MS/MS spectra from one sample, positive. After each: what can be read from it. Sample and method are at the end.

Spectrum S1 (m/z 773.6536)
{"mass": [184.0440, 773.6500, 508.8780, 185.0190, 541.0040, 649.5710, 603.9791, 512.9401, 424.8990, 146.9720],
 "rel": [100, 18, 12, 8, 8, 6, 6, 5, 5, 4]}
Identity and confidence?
A weak lead: CerP 44:2;O2, C44H86NO6P, [M+NH4]+. (p = 0.57). Elutes at 39.7 min.

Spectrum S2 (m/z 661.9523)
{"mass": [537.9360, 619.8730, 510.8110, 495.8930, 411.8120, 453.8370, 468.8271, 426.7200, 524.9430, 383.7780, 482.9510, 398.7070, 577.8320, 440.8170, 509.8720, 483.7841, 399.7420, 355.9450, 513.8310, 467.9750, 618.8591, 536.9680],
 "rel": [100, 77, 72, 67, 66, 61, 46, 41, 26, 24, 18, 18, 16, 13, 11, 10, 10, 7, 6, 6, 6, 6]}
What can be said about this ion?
Likely inorganic or metal-containing ion. (p = 0.65). Elutes at 39.7 min.

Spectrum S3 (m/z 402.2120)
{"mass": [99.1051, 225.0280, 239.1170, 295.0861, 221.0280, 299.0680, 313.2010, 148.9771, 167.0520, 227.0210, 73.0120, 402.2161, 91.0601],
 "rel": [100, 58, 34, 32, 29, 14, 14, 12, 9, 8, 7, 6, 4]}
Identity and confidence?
Likely siloxane background ion. A better scan would help confirm this. (p = 0.93). Elutes at 39.7 min.

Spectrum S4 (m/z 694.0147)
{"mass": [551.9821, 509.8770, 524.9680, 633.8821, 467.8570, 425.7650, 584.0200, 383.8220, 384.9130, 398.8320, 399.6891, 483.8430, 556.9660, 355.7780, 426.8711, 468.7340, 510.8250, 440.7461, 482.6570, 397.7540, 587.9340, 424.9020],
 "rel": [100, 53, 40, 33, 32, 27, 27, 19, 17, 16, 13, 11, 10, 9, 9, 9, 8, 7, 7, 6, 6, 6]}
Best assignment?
Likely inorganic or metal-containing ion. (p = 0.65). Elutes at 39.7 min.

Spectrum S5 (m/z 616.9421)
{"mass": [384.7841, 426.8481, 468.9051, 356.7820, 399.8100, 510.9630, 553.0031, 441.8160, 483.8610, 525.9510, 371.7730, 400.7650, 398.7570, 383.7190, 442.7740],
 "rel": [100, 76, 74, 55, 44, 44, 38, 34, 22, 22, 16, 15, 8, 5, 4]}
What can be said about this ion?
Likely inorganic or metal-containing ion. (p = 0.65). Elutes at 39.7 min.

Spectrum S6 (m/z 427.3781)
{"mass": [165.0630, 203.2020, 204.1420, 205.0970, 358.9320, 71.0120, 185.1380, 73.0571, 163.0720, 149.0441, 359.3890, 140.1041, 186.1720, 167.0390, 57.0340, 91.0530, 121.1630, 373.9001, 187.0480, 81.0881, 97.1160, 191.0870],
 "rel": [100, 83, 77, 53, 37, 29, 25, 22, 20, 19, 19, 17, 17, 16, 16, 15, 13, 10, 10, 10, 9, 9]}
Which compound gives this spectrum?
Ion formula C26H51O4+; adduct and structure open. A better scan would help confirm this. Some main peaks are unassigned, so the spectrum may be mixed. Elutes at 39.7 min.

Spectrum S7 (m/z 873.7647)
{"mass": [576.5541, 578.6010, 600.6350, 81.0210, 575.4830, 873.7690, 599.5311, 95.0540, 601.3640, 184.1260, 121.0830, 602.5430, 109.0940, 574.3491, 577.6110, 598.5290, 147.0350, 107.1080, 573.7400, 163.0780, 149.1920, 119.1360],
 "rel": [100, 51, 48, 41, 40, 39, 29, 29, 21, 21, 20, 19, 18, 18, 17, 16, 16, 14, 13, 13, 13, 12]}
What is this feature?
Ion formula probably C54H101N2O6+. Another ion of the same compound would help confirm this. Elutes at 39.7 min.

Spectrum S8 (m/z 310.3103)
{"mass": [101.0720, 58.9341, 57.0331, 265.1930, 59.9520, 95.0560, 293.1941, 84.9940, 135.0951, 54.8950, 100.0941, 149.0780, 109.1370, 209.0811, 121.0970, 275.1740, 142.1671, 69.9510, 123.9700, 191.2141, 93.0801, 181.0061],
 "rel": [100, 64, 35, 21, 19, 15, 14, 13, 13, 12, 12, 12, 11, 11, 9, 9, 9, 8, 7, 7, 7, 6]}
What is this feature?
Ion formula probably C20H40NO+. Some main peaks are unassigned, so the spectrum may be mixed. Elutes at 39.7 min.

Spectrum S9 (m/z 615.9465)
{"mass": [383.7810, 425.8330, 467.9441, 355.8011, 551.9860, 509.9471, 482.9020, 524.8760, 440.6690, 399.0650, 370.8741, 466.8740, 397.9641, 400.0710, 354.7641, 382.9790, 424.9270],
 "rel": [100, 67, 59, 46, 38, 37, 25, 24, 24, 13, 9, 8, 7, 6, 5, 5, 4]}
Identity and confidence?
Likely inorganic or metal-containing ion. (p = 0.65). Elutes at 39.7 min.

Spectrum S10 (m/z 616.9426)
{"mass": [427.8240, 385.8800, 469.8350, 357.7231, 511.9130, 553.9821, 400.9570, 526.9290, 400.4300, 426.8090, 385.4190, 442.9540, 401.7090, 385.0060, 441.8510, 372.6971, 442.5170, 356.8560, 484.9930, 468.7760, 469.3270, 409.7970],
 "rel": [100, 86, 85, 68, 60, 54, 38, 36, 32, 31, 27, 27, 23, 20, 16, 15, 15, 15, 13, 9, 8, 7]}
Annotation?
Likely inorganic or metal-containing ion. (p = 0.65). Elutes at 39.7 min.

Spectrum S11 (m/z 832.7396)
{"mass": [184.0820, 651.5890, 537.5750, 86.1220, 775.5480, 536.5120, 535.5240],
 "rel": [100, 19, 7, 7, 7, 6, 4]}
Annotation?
Ion formula probably C52H98NO6+. Elutes at 39.7 min.

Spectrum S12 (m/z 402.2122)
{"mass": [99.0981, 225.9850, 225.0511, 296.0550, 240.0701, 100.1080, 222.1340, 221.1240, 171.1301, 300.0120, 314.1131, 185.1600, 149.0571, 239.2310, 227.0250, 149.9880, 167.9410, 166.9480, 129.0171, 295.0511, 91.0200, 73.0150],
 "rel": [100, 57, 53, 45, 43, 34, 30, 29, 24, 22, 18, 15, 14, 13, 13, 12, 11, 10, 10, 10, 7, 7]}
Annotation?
Likely siloxane background ion. A better scan would help confirm this. (p = 0.93). Elutes at 39.7 min.

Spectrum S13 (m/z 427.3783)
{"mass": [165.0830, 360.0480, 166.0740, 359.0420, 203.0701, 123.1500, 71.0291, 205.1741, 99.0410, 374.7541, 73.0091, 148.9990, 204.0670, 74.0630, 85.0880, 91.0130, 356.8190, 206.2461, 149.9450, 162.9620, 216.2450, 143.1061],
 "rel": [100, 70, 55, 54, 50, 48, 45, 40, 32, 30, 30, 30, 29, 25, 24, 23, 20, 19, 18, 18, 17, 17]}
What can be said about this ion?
Ion formula C26H51O4+; adduct and structure open. A better scan would help confirm this. Some main peaks are unassigned, so the spectrum may be mixed. Elutes at 39.7 min.

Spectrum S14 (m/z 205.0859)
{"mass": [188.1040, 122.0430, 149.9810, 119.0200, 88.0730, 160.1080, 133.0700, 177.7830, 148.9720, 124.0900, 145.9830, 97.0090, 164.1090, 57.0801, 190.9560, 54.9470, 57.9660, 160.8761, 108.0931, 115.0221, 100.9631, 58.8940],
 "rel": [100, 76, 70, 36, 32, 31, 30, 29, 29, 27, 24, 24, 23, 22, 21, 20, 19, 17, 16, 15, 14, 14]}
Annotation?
No formula scored well. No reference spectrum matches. Elutes at 39.7 min.

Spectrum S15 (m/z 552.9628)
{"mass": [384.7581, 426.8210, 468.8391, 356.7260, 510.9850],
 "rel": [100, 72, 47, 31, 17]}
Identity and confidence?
Likely inorganic or metal-containing ion. (p = 0.65). Elutes at 39.7 min.

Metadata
Species: Homo sapiens
Instrument: Orbitrap Eclipse
Method: MS/MS in quadrupole linear ion trap
Material: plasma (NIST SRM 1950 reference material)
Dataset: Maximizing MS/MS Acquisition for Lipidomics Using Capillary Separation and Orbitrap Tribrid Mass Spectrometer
